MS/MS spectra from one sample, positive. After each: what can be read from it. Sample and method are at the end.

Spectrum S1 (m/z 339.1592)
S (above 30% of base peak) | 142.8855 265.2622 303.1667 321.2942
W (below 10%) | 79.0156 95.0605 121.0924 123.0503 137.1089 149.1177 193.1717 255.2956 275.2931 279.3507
Fragments with one fitting formula: 149.1177 C7H17O3+, 95.0605 C5H7N2+. No formula scored well. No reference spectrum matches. RT = 352 s

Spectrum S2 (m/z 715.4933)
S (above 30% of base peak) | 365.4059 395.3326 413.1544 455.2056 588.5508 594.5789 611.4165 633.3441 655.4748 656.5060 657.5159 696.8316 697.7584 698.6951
Ion formula probably C44H68NaO6+. Some main peaks are unassigned, so the spectrum may be mixed. RT = 497 s

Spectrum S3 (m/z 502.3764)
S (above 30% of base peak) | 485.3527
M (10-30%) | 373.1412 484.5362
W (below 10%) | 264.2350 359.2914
No formula scored well. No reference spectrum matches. RT = 247 s

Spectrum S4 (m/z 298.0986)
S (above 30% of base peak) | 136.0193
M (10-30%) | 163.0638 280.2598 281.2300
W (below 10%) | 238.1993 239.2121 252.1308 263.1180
Ranked ion formulas (unconfirmed): C19H12N3O+, score 0.09. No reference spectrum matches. RT = 145 s

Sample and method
Source: Homo sapiens
MS platform: LTQ Orbitrap Velos
Run details: time: 48 h; treatment: viral protein orf7a plasmid; material: cells; strain: HEK293T
Data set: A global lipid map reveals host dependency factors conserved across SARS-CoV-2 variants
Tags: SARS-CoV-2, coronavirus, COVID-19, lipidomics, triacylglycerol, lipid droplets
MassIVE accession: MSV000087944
